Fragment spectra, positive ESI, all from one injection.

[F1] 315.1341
m/z: 115.0543 i: 48 label: C9H7+, m/z: 116.0576 i: 49, m/z: 122.0965 i: 62 label: C8H12N+, m/z: 125.0962 i: 21 label: C8H13O+, m/z: 136.0394 i: 100 label: C7H6NO2+, m/z: 137.0429 i: 72, m/z: 150.0913 i: 24 label: C9H12NO+, m/z: 241.0987 i: 34, m/z: 251.0887 i: 25, m/z: 255.1108 i: 19, m/z: 269.0997 i: 50, m/z: 269.1539 i: 38, m/z: 271.1082 i: 23 label: C15H15N2O3+ (loss of C2H4O), m/z: 283.1082 i: 32 label: C16H15N2O3+ (loss of CH4O), m/z: 288.1021 i: 25, m/z: 297.0469 i: 19, m/z: 297.1163 i: 19, m/z: 297.1493 i: 41
ID: C17H19N2O4+; most likely C17H18N2O4 as [M+H]+. No structure assigned. This scan alone may not settle the call. (p = 0.75). Retention time: 417 s.
Structure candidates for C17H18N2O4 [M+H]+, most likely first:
  20% C=CC1=C(C)C(=O)NC1=Cc1[nH]c(C=O)c(CCC(=O)O)c1C
  4% C=CC1=C(C)C(=Cc2[nH]c(C=O)c(CCC(=O)O)c2C)NC1=O
  76% other

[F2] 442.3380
m/z: 81.0701 i: 1, m/z: 95.0491 i: 1, m/z: 97.0649 i: 2, m/z: 99.0441 i: 1, m/z: 99.0805 i: 4, m/z: 101.0962 i: 3, m/z: 107.0855 i: 1, m/z: 109.0648 i: 2, m/z: 115.0754 i: 8 label: C6H11O2+, m/z: 117.0910 i: 100 label: C6H13O2+, m/z: 133.1012 i: 1, m/z: 175.1330 i: 41 label: C9H19O3+, m/z: 233.1749 i: 12 label: C12H25O4+, m/z: 251.1855 i: 5 label: C12H27O5+, m/z: 291.2169 i: 2, m/z: 309.2270 i: 2, m/z: 407.1656 i: 2, m/z: 425.3110 i: 11 label: C21H45O8+ (loss of NH3)
ID: [M+NH4]+ of C21H44O8, probably PPG (7), CC(O)COC(C)COC(C)COC(C)COC(C)COC(C)COC(C)CO. (p = 0.76). Retention time: 420 s.
Structure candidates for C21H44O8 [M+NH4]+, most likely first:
  76% PPG (7), CC(O)COC(C)COC(C)COC(C)COC(C)COC(C)COC(C)CO
  4% CC(O)COCC(C)OCC(C)OCC(C)OCC(C)OCC(C)OCC(C)O
  20% other

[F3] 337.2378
m/z: 81.0701 i: 14 label: C6H9+, m/z: 85.0649 i: 14 label: C5H9O+, m/z: 93.0699 i: 14 label: C7H9+, m/z: 95.0856 i: 11 label: C7H11+, m/z: 107.0856 i: 14 label: C8H11+, m/z: 109.0648 i: 14 label: C7H9O+, m/z: 109.1012 i: 74 label: C8H13+, m/z: 119.0855 i: 12 label: C9H11+, m/z: 125.0962 i: 11 label: C8H13O+, m/z: 127.1116 i: 11 label: C8H15O+, m/z: 133.1013 i: 12, m/z: 145.1013 i: 11 label: C11H13+, m/z: 149.0962 i: 12 label: C10H13O+, m/z: 151.0753 i: 21 label: C9H11O2+, m/z: 229.0609 i: 100, m/z: 319.1533 i: 15, m/z: 319.2274 i: 49 label: C20H31O3+ (loss of H2O), m/z: 337.2383 i: 41 label: C20H33O4+ precursor
ID: Composition C20H33O4+; not identified further. (p = 1.00). Retention time: 422 s.

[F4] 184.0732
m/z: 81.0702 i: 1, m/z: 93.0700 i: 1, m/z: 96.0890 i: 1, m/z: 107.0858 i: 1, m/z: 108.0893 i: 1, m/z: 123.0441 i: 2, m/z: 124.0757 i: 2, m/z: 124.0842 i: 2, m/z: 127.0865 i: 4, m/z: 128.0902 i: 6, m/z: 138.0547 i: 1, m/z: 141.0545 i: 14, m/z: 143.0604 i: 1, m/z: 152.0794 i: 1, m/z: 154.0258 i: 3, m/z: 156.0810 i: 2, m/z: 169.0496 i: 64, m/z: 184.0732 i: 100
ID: Small ions: 169.0496 C8H9O4+, 141.0545 C7H9O3+. Formula candidates: C5H15NO4P+ 0.13. Retention time: 414 s.

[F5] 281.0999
m/z: 81.0701 i: 5 label: C6H9+, m/z: 93.0699 i: 5 label: C7H9+, m/z: 107.0855 i: 7 label: C8H11+, m/z: 109.1012 i: 5 label: C8H13+, m/z: 119.0856 i: 5 label: C9H11+, m/z: 133.1012 i: 5, m/z: 145.1012 i: 5 label: C11H13+, m/z: 151.0754 i: 7 label: C9H11O2+, m/z: 175.1118 i: 5, m/z: 179.1066 i: 5 label: C11H15O2+, m/z: 189.1273 i: 5, m/z: 203.1063 i: 5, m/z: 217.1226 i: 5, m/z: 218.1259 i: 10, m/z: 245.1542 i: 5, m/z: 263.0898 i: 31 label: C12H16NaO5+ (loss of H2O), m/z: 263.1642 i: 10, m/z: 281.0996 i: 100 label: C12H18NaO6+ precursor
ID: C12H18NaO6+; most likely C12H18O6 as [M+Na]+. No structure assigned. (p = 0.90). Retention time: 413 s.

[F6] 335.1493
m/z: 81.0700 i: 30 label: C6H9+, m/z: 93.0699 i: 29 label: C7H9+, m/z: 95.0856 i: 37 label: C7H11+, m/z: 107.0856 i: 33 label: C8H11+, m/z: 109.0649 i: 32 label: C7H9O+, m/z: 109.1013 i: 36 label: C8H13+, m/z: 119.0856 i: 39 label: C9H11+, m/z: 133.1012 i: 29, m/z: 175.0755 i: 30 label: C11H11O2+, m/z: 207.1012 i: 29 label: C12H15O3+, m/z: 235.0965 i: 84 label: C13H15O4+, m/z: 243.1016 i: 31 label: C15H15O3+ (loss of C3H8O3), m/z: 275.1278 i: 49 label: C16H19O4+ (loss of C2H4O2), m/z: 317.0562 i: 100, m/z: 317.1381 i: 41 label: C18H21O5+ (loss of H2O), m/z: 317.1747 i: 43, m/z: 317.2116 i: 35, m/z: 335.1476 i: 56 label: C18H23O6+ precursor
ID: Ion formula probably C18H23O6+. (p = 0.79). Retention time: 424 s.

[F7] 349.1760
m/z: 107.0856 i: 12 label: C8H11+, m/z: 109.0648 i: 11 label: C7H9O+, m/z: 109.1012 i: 9 label: C8H13+, m/z: 119.0856 i: 10 label: C9H11+, m/z: 135.0804 i: 9 label: C9H11O+, m/z: 145.1013 i: 9 label: C11H13+, m/z: 161.0961 i: 9 label: C11H13O+, m/z: 229.0977 i: 84 label: C13H13N2O2+, m/z: 257.1289 i: 100 label: C15H17N2O2+ (loss of C3H8O3), m/z: 271.1075 i: 31 label: C15H15N2O3+ (loss of C3H10O2), m/z: 275.1023 i: 12 label: C14H15N2O4+ (loss of C4H10O), m/z: 285.1233 i: 93 label: C16H17N2O3+ (loss of C2H8O2), m/z: 303.1591 i: 9, m/z: 313.1797 i: 13, m/z: 317.1126 i: 22, m/z: 317.1492 i: 58 label: C17H21N2O4+ (loss of CH4O), m/z: 331.1535 i: 13, m/z: 331.1900 i: 19
ID: C18H25N2O5+; most likely C18H24N2O5 as [M+H]+. No structure assigned. (p = 0.84). Retention time: 425 s.

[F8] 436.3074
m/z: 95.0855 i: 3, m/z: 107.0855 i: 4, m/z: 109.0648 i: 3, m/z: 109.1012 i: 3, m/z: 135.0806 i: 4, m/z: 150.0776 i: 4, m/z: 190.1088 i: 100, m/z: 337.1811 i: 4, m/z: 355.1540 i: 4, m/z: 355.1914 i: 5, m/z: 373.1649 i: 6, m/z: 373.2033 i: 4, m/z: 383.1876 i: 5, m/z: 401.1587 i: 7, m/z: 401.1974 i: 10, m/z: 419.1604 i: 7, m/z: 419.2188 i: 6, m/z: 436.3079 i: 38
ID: Unassigned. Retention time: 420 s.

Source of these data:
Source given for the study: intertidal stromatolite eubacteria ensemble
MS platform: Q Exactive
Method: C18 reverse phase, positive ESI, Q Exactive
Extract: methanol (100%)
Setting: stromatolite barrage pool
Site: S8
Material: pool water (dissolved organic matter)
Study: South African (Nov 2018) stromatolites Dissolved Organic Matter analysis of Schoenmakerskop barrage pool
